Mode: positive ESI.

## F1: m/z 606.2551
146.060 999 C9H8NO+
188.071 889 C11H10NO2+
273.123 619 C15H17N2O3+
159.092 278 C10H11N2+
205.098 235 C11H13N2O2+
301.118 137 C16H17N2O4+
72.081 100 C4H10N+
245.129 84 C14H17N2O2+
136.076 52 C8H10NO+
356.160 43 C19H22N3O4+
Result: Ion formula probably C31H36N5O8+. This ion alone may not settle the call. (p = 0.61). Retention 3.2 min.

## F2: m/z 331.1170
123.044 999 C7H7O2+
149.060 173 C9H9O2+ (C9H10O4 lost)
209.080 162 C11H13O4+ (C7H6O2 lost)
191.070 93 C11H11O3+ (C7H8O3 lost)
84.081 51
313.108 44 C18H17O5+ (H2O lost)
131.049 42 C9H7O+
163.075 34
331.120 33 C18H19O6+ (precursor)
165.055 32
Result: Tentatively 3,4-bis[(3,4-dihydroxyphenyl)methyl]oxolan-2-one, O=C1OCC(Cc2ccc(O)c(O)c2)C1Cc1ccc(O)c(O)c1 or a related isomer (C18H18O6, [M+H]+). (p = 0.52). Retention 3.3 min.
Structure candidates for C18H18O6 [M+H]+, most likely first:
- 3,4-bis[(3,4-dihydroxyphenyl)methyl]oxolan-2-one, O=C1OCC(Cc2ccc(O)c(O)c2)C1Cc1ccc(O)c(O)c1 0.44
- 4,4-bis[(3,4-dihydroxyphenyl)methyl]oxolan-2-one, O=C1CC(Cc2ccc(O)c(O)c2)(Cc2ccc(O)c(O)c2)CO1 0.06
- not listed 0.50

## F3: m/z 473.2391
114.103 999 C5H12N3+
473.239 958 C24H33N4O6+ (precursor)
72.081 639 C4H10N+
131.129 425 C5H15N4+
297.112 409 C18H17O4+ (C6H16N4O2 lost)
255.101 253 C16H15O3+
60.056 126
315.122 125 C18H19O5+ (C6H14N4O lost)
97.076 115 C5H9N2+
414.188 73
Result: C24H33N4O6+; most likely C24H32N4O6 as [M+H]+. No structure assigned. This scan alone may not settle the call. (p = 0.85). Retention 3.1 min.

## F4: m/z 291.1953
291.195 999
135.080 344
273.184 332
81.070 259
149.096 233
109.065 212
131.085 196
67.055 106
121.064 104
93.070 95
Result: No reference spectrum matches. No confident formula. Low-mass fragments fit 149.096 C10H13O+, 131.085 C10H11+, 121.064 C8H9O+, 109.065 C7H9O+, 93.070 C7H9+, 81.070 C6H9+, 67.055 C5H7+. Retention 3.1 min.

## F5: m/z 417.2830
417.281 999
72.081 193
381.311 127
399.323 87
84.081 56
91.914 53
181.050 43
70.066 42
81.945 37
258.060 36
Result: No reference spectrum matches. No confident formula. Low-mass fragments fit 84.081 C5H10N+, 72.081 C4H10N+, 70.066 C4H8N+. Retention 3.2 min.

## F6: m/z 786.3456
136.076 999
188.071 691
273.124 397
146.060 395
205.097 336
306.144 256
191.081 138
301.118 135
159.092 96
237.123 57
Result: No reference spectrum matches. No confident formula. Low-mass fragments fit 159.092 C10H11N2+, 136.076 C8H10NO+. Retention 3.2 min.

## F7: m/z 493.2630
493.263 999 C22H38N4NaO7+ (precursor)
350.206 257
283.128 148 C13H19N2O5+
396.213 136 C19H30N3O6+ (C3H8NNaO lost)
84.081 136 C5H10N+
237.121 108 C10H18N2NaO3+
86.096 82 C5H12N+
364.251 77
275.237 76 C19H31O+
351.824 67
Result: C22H38N4NaO7+; most likely C22H38N4O7 as [M+Na]+. No structure assigned. This scan alone may not settle the call. (p = 0.92). Retention 3.4 min.

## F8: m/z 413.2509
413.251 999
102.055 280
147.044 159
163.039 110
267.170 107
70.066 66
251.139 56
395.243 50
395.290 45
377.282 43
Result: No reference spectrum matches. No confident formula. Low-mass fragments fit 102.055 C4H8NO2+, 70.066 C4H8N+. Retention 3.5 min.

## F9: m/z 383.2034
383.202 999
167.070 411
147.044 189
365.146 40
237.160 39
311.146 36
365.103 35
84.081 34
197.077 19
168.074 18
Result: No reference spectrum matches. No confident formula. Low-mass fragments fit 167.070 C9H11O3+, 84.081 C5H10N+. Retention 3.5 min.

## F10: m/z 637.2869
166.086 999 C9H12NO2+
452.218 871 C25H30N3O5+ (C8H11NO4 lost)
313.155 735 C18H21N2O3+
164.071 712 C9H10NO2+
311.139 712 C18H19N2O3+
140.070 580 C7H10NO2+
339.134 573 C19H19N2O4+
478.198 499 C26H28N3O6+ (C7H13NO3 lost)
337.117 394 C19H17N2O4+
174.055 313 C10H8NO2+
Result: Ion formula probably C33H41N4O9+. This scan alone may not settle the call. (p = 0.65). Retention 3.2 min.

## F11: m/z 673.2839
361.116 999 C19H18N2NaO4+
205.071 531 C8H13O6+
163.061 386
501.186 253 C25H29N2O9+ (C9H13N2Na lost)
641.261 244
329.147 198 C16H22N2NaO4+
319.105 183 C17H16N2NaO3+
362.120 144
393.142 140 C20H22N2NaO5+
204.065 110 C11H10NO3+
Result: C34H42N4NaO9+; most likely C34H42N4O9 as [M+Na]+. No structure assigned. This ion alone may not settle the call. (p = 0.77). Retention 3.4 min.

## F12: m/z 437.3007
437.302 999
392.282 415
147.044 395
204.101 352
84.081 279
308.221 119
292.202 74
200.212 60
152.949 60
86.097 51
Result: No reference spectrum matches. No confident formula. Low-mass fragments fit 86.097 C5H12N+, 84.081 C5H10N+. Retention 3.1 min.

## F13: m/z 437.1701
72.081 999 C4H10N+
378.097 943 C21H16NO6+ (C3H9N lost)
420.144 933 C24H22NO6+ (NH3 lost)
437.166 422 C24H25N2O6+ (precursor)
136.076 213 C8H10NO+
84.081 119 C5H10N+
349.071 106 C20H13O6+ (C4H12N2 lost)
366.097 93 C20H16NO6+ (C4H9N lost)
421.147 84
419.245 74
Result: Ion formula probably C24H25N2O6+. (p = 0.82). Retention 3.4 min.

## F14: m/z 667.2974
337.118 999 C19H17N2O4+
338.126 397 C19H18N2O4+•
166.087 287 C9H12NO2+
369.145 260 C20H21N2O5+
311.138 227
452.218 193 C25H30N3O5+
478.198 170 C26H28N3O6+ (C8H15NO4 lost)
339.135 170 C19H19N2O4+
164.071 156 C9H10NO2+
140.071 90 C7H10NO2+
Result: Ion formula probably C34H43N4O10+. (p = 0.72). Retention 3.2 min.

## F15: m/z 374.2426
219.174 999 C15H23O+ (C6H9N3O2 lost)
156.077 917 C6H10N3O2+
135.117 333 C10H15+
110.071 309 C5H8N3+
153.127 150 C10H17O+
60.081 145 C3H10N+
85.029 139 C4H5O2+
297.169 124
69.070 121 C5H9+
107.085 112 C8H11+
Result: C21H32N3O3+; most likely C21H31N3O3 as [M+H]+. No structure assigned. This scan alone may not settle the call. (p = 0.87). Retention 3.5 min.
Structure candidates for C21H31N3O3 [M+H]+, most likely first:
- CC(C)(C)c1cc(CNC(Cc2cnc[nH]2)C(=O)O)cc(C(C)(C)C)c1O (in silico) 0.16
- not listed 0.84

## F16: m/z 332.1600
332.160 999 C17H22N3O4+ (precursor)
314.150 123 C17H20N3O3+ (H2O lost)
296.258 98
314.267 84
109.101 37 C8H13+
69.070 36 C5H9+
95.086 34 C7H11+
243.158 31
81.070 28 C6H9+
227.119 28
Result: Ion formula probably C17H22N3O4+. This spectrum alone may not be enough to confirm it. (p = 0.63). Retention 3.5 min.

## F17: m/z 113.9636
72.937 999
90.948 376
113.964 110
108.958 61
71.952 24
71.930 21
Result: Likely iron adduct ion: FeC2H4NO+. (p = 0.97). Retention 3.3 min.

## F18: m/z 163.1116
163.112 999 C11H15O+ (precursor)
135.044 283
93.070 219 C7H9+ (C4H6O lost)
107.086 195 C8H11+ (C3H4O lost)
131.049 150
145.028 138
135.117 127 C10H15+ (CO lost)
145.101 119 C11H13+ (H2O lost)
107.049 106 C7H7O+ (C4H8 lost)
135.080 101 C9H11O+ (C2H4 lost)
Result: Composition C11H15O+; not identified further. (p = 1.00). Retention 3.4 min.

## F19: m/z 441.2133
441.212 999 C23H29N4O5+ (precursor)
114.103 870 C5H12N3+
72.081 746 C4H10N+
107.049 574 C7H7O+
131.129 474 C5H15N4+
265.085 155 C17H13O3+ (C6H16N4O2 lost)
84.081 141 C5H10N+
406.175 77 C23H24N3O4+ (H2O + NH3 lost)
60.056 76
70.065 72 C4H8N+
Result: Ion formula probably C23H29N4O5+. (p = 0.52). Retention 3.2 min.

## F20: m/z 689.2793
179.055 999 C6H11O6+
361.115 986
345.143 424 C16H22N2NaO5+
221.066 359
516.173 283 C26H27N3NaO7+ (C8H15NO3 lost)
319.106 279 C17H16N2NaO3+
360.109 277 C18H18NO7+
393.143 261 C20H22N2NaO5+
689.278 258 C34H42N4NaO10+ (precursor)
657.252 246 C33H38N4NaO9+ (CH4O lost)
Result: Ion formula probably C34H42N4NaO10+. (p = 0.59). Retention 3.2 min.
Structure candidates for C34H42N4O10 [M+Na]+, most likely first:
- COC(=O)C1C(=O)c2c([nH]c(CC3NC(=O)C(C)=C3CCO)c2C)C1c1[nH]c(CC2NC(=O)C(C(O)CO)=C2C)c(C)c1CCC(=O)O (in silico) 0.14
- not listed 0.86

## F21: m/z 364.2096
364.210 999 C18H31NNaO5+ (precursor)
346.199 366 C18H29NNaO4+ (H2O lost)
251.125 48 C12H20NaO4+ (C6H11NO lost)
154.084 43 C6H13NNaO2+
233.114 38 C12H18NaO3+ (C6H13NO2 lost)
84.081 28 C5H10N+
206.135 26
226.263 25
302.173 23 C16H25NNaO3+ (C2H6O2 lost)
112.076 23 C6H10NO+
Result: C18H31NNaO5+; most likely C18H31NO5 as [M+Na]+. No structure assigned. (p = 0.77). Retention 3.3 min.

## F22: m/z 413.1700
163.039 999 C9H7O3+
251.139 728 C13H19N2O3+ (C9H6O3 lost)
89.107 177 C4H13N2+
234.113 158 C13H16NO3+ (C9H9NO3 lost)
72.081 142 C4H10N+
145.028 49 C9H5O2+
252.142 36
164.042 33
135.044 22
Result: [M+H]+ of C22H24N2O6; best candidate, uncertain: Dicaffeoylputrescine, O=C(C=Cc1ccc(O)c(O)c1)NCCCCNC(=O)C=Cc1ccc(O)c(O)c1. (p = 0.65). Retention 3.2 min.
Structure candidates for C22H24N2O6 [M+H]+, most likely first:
- Dicaffeoylputrescine, O=C(C=Cc1ccc(O)c(O)c1)NCCCCNC(=O)C=Cc1ccc(O)c(O)c1 0.65
- not listed 0.35

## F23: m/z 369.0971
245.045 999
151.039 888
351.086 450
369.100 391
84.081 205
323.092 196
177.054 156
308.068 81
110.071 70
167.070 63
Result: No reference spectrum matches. Candidate ion formulas, none certain: C13H17N6O5S+ (90% of fragment height). Precursor loses H2O to 351.086, CH2O2 to 323.092. Low-mass fragments fit 110.071 C5H8N3+, 84.081 C5H10N+. Retention 3.2 min.

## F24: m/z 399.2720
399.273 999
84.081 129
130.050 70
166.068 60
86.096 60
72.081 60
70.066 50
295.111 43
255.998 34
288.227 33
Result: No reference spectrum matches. No confident formula. Low-mass fragments fit 130.050 C5H8NO3+, 86.096 C5H12N+, 84.081 C5H10N+, 72.081 C4H10N+, 70.066 C4H8N+. Retention 3.1 min.

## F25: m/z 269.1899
269.190 999 C19H25O+ (precursor)
110.071 147
211.147 131 C16H19+ (C3H6O lost)
251.179 109 C19H23+ (H2O lost)
241.196 90 C18H25+ (CO lost)
171.116 87 C13H15+ (C6H10O lost)
109.101 86 C8H13+ (C11H12O lost)
131.086 80 C10H11+ (C9H14O lost)
93.070 76 C7H9+ (C12H16O lost)
213.164 73 C16H21+ (C3H4O lost)
Result: Ion formula probably C19H25O+. (p = 0.73). Retention 3.2 min.

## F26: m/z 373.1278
137.060 999 C8H9O2+
355.117 362 C20H19O6+ (H2O lost)
327.123 342 C19H19O5+ (CH2O2 lost)
219.064 329 C12H11O4+ (C8H10O3 lost)
191.070 169 C11H11O3+ (C9H10O4 lost)
85.029 101 C4H5O2+
337.107 91 C20H17O5+ (2 H2O lost)
84.081 66
344.257 58
147.117 58 C11H15+
Result: C20H21O7+; most likely C20H20O7 as [M+H]+. No structure assigned. (p = 0.84). Retention 3.5 min.

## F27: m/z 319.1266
319.127 999 C14H20N2NaO5+ (precursor)
231.111 386 C11H16N2NaO2+ (C3H4O3 lost)
277.115 125 C12H18N2NaO4+ (C2H2O lost)
260.090 72 C12H15NNaO4+ (C2H5NO lost)
301.117 57 C14H18N2NaO4+ (H2O lost)
301.178 38
283.169 34
259.108 25 C14H15N2O3+ (H5NaO2 lost)
105.070 23 C8H9+
121.102 22 C9H13+ (C5H7N2NaO5 lost)
Result: C14H20N2NaO5+; most likely C14H20N2O5 as [M+Na]+. No structure assigned. Likely class: Carboxylic acids and derivatives. (p = 0.89). Retention 3.2 min.

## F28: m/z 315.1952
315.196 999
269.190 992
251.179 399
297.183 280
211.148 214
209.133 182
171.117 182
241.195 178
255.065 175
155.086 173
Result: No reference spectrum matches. No confident formula. Precursor loses CH2O2 to 269.190, CH2O2 + H2O to 251.179, C2H2O3 to 241.195. Low-mass fragments fit 171.117 C13H15+, 155.086 C12H11+. Retention 3.2 min.

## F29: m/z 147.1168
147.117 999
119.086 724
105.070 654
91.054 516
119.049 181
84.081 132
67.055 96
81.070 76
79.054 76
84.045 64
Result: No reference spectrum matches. No confident formula. Precursor loses C2H4 to 119.086, C3H6 to 105.070, C4H8 to 91.054, C5H8 to 79.054. Low-mass fragments fit 119.086 C9H11+, 105.070 C8H9+, 91.054 C7H7+, 81.070 C6H9+, 79.054 C6H7+, 67.055 C5H7+. Retention 3.4 min.

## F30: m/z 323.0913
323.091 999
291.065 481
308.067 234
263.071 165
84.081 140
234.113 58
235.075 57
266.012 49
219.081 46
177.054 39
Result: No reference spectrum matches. No confident formula. Precursor loses CH4O to 291.065, C2H4O2 to 263.071. Low-mass fragments fit 84.081 C5H10N+. Retention 3.1 min.

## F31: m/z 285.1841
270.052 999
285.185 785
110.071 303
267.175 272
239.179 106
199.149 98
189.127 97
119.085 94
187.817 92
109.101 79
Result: Composition C19H25O2+; not identified further. This scan alone may not settle the call. Retention 3.5 min.

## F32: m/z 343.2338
325.223 999 C16H29N4O3+ (H2O lost)
343.238 328
126.128 255 C8H16N+
100.112 170 C6H14N+
158.082 159 C7H12NO3+ (C9H19N3O lost)
326.227 71
116.071 65 C5H10NO2+
70.065 63 C4H8N+
239.128 58 C13H19O4+ (C3H12N4 lost)
95.085 56 C7H11+
Result: Ion formula probably C16H31N4O4+. This scan alone may not settle the call. (p = 0.89). Retention 3.1 min.

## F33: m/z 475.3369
293.210 999
84.081 747 C5H10N+
130.086 550 C6H12NO2+
271.201 411 C14H27N2O3+
311.221 404 C18H31O4+ (C6H16N2O3 lost)
189.123 339 C8H17N2O3+
343.222 249 C17H31N2O5+ (C7H16O2 lost)
128.071 239 C6H10NO2+
147.113 224 C6H15N2O2+
275.200 181
Result: Ion formula probably C24H47N2O7+. (p = 0.59). Retention 3.4 min.

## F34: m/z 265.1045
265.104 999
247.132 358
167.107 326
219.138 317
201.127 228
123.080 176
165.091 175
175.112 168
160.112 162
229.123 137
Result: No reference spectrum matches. No confident formula. Low-mass fragments fit 167.107 C10H15O2+, 160.112 C11H14N+, 123.080 C8H11O+. Retention 3.4 min.

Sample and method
Organism or sample type: Mus musculus
Acquired on: Q Exactive
Preparation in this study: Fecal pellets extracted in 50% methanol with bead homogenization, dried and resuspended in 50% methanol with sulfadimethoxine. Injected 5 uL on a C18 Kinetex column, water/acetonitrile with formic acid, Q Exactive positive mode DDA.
Sample: social defeat: SD; strain: C57BL/6N; treatment: vehicle (borate-buffered saline); material: feces; setting: normal light:dark cycle; latitude and longitude as deposited: 40.10 N, 107.25 W; time: day 62; method: C18 reverse phase, positive mode, Q Exactive
Project: ONR Primary - Stool
Keywords: GNPS, stool, sleep, metabolomics
